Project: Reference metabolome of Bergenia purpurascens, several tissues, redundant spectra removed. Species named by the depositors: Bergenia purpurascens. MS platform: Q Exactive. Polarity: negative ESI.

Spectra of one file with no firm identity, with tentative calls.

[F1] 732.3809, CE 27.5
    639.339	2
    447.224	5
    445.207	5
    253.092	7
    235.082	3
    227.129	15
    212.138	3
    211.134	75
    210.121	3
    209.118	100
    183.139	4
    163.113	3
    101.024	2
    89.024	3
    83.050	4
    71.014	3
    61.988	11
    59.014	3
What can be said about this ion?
Tentative formulas, best first: C35H58NO15-, score 0.86. Assuming C35H58NO15-: fragments: 447.224 C21H35O10-, 445.207 C21H33O10-, 253.092 C9H17O8-, 227.129 C12H19O4-, 211.134 C12H19O3-, 209.118 C12H17O3-, 183.139 C11H19O2-.

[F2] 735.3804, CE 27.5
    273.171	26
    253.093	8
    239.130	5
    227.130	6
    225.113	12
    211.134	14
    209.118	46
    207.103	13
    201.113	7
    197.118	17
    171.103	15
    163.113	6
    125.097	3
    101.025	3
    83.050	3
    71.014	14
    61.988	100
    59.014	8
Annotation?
Small ions: 171.103 C9H15O3-, 163.113 C11H15O-, 71.014 C3H3O2-, 59.014 C2H3O2-. Tentative formulas, best first: C48H51N2O5-, score 0.12.

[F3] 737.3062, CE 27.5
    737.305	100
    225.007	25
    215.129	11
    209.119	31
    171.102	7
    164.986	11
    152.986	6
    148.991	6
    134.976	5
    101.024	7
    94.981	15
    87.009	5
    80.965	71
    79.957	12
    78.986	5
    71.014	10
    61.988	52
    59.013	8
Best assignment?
Tentative composition C33H53O16S-.
Assigned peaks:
  737.305 precursor
  225.007 C6H9O7S-
  215.129 C11H19O4-
  209.119 C12H17O3-
  171.102 C9H15O3-
  164.986 C4H5O5S-
  152.986 C3H5O5S-
  148.991 C4H5O4S-
  134.976 C3H3O4S-
  101.024 C4H5O3-
  94.981 CH3O3S-
  87.009 C3H3O3-
  80.965 HO3S-
  78.986 CH3O2S-
  71.014 C3H3O2-
  59.013 C2H3O2-

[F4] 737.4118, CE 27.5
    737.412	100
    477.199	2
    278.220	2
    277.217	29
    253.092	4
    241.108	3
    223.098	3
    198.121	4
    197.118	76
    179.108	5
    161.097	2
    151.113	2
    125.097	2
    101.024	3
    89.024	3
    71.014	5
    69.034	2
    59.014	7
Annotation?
Ion C39H61O13-, likely [M-H]- of C39H62O13; structure open.
Assigned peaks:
  737.412 precursor
  277.217 C18H29O2-
  253.092 C9H17O8-
  197.118 C11H17O3-
  179.108 C11H15O2-
  101.024 C4H5O3-
  71.014 C3H3O2-
  59.014 C2H3O2-

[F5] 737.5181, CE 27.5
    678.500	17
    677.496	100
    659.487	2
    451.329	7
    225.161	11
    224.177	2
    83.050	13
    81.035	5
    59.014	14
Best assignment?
Mass differences fit C2H4O2 to 677.496. Small ions: 83.050 C5H7O-, 59.014 C2H3O2-.

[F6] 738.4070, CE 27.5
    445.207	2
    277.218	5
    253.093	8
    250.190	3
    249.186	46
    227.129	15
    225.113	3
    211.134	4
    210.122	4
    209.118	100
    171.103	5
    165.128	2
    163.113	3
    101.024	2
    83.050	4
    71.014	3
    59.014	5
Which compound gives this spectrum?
Tentative formulas, best first: C38H60NO13-, score 0.85. Assuming C38H60NO13-: main product ions: 277.218 C18H29O2-, 253.093 C9H17O8-, 249.186 C16H25O2-, 227.129 C12H19O4-, 209.118 C12H17O3-, 171.103 C9H15O3-, 59.014 C2H3O2-.

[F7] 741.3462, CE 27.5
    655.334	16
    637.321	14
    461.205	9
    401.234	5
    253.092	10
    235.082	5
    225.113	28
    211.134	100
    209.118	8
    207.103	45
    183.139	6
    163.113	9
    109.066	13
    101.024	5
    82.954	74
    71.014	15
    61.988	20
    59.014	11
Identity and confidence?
Small ions: 163.113 C11H15O-, 109.066 C7H9O-, 71.014 C3H3O2-, 59.014 C2H3O2-.

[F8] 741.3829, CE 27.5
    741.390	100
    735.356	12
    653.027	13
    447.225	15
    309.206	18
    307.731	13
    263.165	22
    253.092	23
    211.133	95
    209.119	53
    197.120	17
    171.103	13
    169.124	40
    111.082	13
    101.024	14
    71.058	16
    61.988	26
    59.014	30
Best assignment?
Small ions: 169.124 C10H17O2-, 111.082 C7H11O-, 101.024 C4H5O3-, 59.014 C2H3O2-.

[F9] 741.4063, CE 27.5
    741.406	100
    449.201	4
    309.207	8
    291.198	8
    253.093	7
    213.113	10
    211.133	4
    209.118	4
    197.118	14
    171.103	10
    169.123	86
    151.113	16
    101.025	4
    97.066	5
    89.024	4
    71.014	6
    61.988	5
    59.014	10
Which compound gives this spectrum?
Ion C38H61O14-, likely [M-H]- of C38H62O14; structure open.
Assigned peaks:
  741.406 precursor
  309.207 C18H29O4-
  291.198 C18H27O3-
  253.093 C9H17O8-
  213.113 C11H17O4-
  211.133 C12H19O3-
  209.118 C12H17O3-
  197.118 C11H17O3-
  171.103 C9H15O3-
  169.123 C10H17O2-
  151.113 C10H15O-
  101.025 C4H5O3-
  97.066 C6H9O-
  89.024 C3H5O3-
  71.014 C3H3O2-
  59.014 C2H3O2-

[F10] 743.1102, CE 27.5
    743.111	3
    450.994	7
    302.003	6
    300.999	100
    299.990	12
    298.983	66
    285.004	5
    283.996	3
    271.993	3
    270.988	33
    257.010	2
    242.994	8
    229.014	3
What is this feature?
Tentative composition C33H27O20-. Class: Tannins.

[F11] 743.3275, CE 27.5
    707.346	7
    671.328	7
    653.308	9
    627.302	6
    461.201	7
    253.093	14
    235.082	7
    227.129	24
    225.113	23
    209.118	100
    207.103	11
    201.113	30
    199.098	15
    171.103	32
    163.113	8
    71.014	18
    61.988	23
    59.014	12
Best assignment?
Small ions: 171.103 C9H15O3-, 163.113 C11H15O-, 71.014 C3H3O2-, 59.014 C2H3O2-.

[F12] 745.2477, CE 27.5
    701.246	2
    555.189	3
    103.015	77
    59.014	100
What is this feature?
Small ions: 59.014 C2H3O2-. Tentative formulas, best first: C35H41N2O16-, score 0.08.

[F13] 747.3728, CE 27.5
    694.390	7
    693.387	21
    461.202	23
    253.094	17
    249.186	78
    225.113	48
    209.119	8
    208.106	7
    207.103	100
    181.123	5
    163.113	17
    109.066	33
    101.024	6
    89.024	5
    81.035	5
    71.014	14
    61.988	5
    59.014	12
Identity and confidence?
Small ions: 163.113 C11H15O-, 109.066 C7H9O-, 101.024 C4H5O3-, 81.035 C5H5O-, 71.014 C3H3O2-, 59.014 C2H3O2-.

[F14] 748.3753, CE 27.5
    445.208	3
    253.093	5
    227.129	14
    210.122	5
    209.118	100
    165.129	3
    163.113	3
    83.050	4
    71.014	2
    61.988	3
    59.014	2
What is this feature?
Tentative formulas, best first: C35H58NO16-, score 0.87. Assuming C35H58NO16-: fragment formulas: 253.093 C9H17O8-, 227.129 C12H19O4-, 209.118 C12H17O3-.

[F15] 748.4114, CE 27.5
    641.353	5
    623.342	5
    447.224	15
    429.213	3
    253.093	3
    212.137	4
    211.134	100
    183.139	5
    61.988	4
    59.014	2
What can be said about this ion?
Tentative formulas, best first: C36H62NO15-, score 0.77. Assuming C36H62NO15-: main product ions: 641.353 C33H53O12-, 623.342 C33H51O11-, 447.224 C21H35O10-, 211.134 C12H19O3-, 183.139 C11H19O2-.

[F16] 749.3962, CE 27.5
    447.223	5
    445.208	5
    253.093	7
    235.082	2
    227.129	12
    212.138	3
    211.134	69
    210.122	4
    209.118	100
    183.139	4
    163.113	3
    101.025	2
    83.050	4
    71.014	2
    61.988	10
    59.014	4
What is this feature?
Tentative composition C36H61O16-.
Assigned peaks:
  447.223 C21H35O10-
  445.208 C21H33O10-
  253.093 C9H17O8-
  227.129 C12H19O4-
  211.134 C12H19O3-
  209.118 C12H17O3-

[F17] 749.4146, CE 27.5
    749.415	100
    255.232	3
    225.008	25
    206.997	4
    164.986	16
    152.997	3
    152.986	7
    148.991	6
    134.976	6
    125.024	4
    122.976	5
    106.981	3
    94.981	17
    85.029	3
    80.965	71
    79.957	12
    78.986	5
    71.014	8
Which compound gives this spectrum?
A weak lead: SQDG 28:2;O, C37H66O13S, [M-H]-.
Assigned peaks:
  749.415 precursor
  225.008 C6H9O7S-
  206.997 C6H7O6S-
  164.986 C4H5O5S-
  152.986 C3H5O5S-
  148.991 C4H5O4S-
  134.976 C3H3O4S-
  125.024 C6H5O3-
  122.976 C2H3O4S-
  106.981 C2H3O3S-
  94.981 CH3O3S-
  85.029 C4H5O2-
  80.965 HO3S-
  78.986 CH3O2S-
  71.014 C3H3O2-

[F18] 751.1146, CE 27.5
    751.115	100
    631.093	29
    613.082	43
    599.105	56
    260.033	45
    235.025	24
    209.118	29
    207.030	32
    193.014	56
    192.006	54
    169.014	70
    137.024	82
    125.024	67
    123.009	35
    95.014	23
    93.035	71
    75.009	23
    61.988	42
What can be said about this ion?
Tentative composition C35H27O19-.
Assigned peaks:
  751.115 precursor
  631.093 C28H23O17-
  613.082 C28H21O16-
  599.105 C28H23O15-
  260.033 C13H8O6-•
  235.025 C11H7O6-
  207.030 C10H7O5-
  193.014 C9H5O5-
  169.014 C7H5O5-
  137.024 C7H5O3-
  125.024 C6H5O3-
  95.014 C5H3O2-
  93.035 C6H5O-
  75.009 C2H3O3-

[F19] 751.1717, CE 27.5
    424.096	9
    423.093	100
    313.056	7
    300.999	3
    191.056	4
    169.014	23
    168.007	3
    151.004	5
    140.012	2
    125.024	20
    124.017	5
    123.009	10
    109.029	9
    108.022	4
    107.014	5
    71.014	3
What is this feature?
Tentative composition C33H35O20-.
Assigned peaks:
  423.093 C19H19O11-
  313.056 C13H13O9-
  169.014 C7H5O5-
  125.024 C6H5O3-
  109.029 C6H5O2-

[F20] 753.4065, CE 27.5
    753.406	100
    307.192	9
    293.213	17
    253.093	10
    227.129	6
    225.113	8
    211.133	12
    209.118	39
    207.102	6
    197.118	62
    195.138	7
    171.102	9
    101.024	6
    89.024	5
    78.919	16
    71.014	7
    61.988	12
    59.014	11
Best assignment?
Small ions: 101.024 C4H5O3-, 89.024 C3H5O3-, 71.014 C3H3O2-, 59.014 C2H3O2-.

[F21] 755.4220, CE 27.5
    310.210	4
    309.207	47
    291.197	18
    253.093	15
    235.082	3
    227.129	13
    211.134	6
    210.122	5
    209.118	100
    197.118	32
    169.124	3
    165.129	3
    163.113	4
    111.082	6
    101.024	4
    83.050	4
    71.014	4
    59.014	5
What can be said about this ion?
Tentative formulas, best first: C39H63O14-, score 0.88. Assuming C39H63O14-: main product ions: 309.207 C18H29O4-, 291.197 C18H27O3-, 253.093 C9H17O8-, 227.129 C12H19O4-, 211.134 C12H19O3-, 209.118 C12H17O3-, 197.118 C11H17O3-, 163.113 C11H15O-, 111.082 C7H11O-, 83.050 C5H7O-, 59.014 C2H3O2-.

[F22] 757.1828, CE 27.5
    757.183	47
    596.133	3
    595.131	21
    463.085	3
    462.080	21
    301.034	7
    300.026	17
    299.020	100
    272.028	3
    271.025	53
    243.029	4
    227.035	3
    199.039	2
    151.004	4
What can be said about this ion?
Tentatively O=c1c(OC2OC(CO)C(O)C(O)C2OC2OCC(O)C(O)C2O)c(-c2ccc(O)c(O)c2)oc2cc(OC3OC(CO)C(O)C(O)C3O)cc(O)c12 or a related isomer (C32H38O21, [M-H]-).
Assigned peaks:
  757.183 precursor
  595.131 C26H27O16-
  462.080 C21H18O12-•

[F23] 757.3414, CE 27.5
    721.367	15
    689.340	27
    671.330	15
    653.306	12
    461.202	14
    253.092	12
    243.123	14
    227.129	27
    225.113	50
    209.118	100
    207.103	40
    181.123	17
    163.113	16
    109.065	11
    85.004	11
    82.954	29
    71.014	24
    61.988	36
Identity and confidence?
Tentative composition C34H58ClO16-.
Assigned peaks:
  721.367 C34H57O16- (HCl lost)
  689.340 C33H53O15- (CH5ClO lost)
  671.330 C33H51O14- (CH7ClO2 lost)
  461.202 C21H33O11-
  253.092 C9H17O8-
  243.123 C12H19O5-
  227.129 C12H19O4-
  225.113 C12H17O4-
  209.118 C12H17O3-
  207.103 C12H15O3-
  181.123 C11H17O2-
  163.113 C11H15O-
  109.065 C7H9O-
  82.954 ClO3-
  71.014 C3H3O2-

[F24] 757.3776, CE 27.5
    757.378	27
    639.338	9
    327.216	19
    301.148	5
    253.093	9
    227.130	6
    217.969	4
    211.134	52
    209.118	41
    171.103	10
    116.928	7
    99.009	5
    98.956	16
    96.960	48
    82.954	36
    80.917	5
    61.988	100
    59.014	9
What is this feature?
Tentative composition C35H62ClO15-.

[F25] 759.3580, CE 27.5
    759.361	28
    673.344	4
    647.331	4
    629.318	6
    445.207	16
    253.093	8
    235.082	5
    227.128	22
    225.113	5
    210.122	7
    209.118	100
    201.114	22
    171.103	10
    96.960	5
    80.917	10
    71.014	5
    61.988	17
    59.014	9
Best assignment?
Small ions: 171.103 C9H15O3-, 59.014 C2H3O2-.
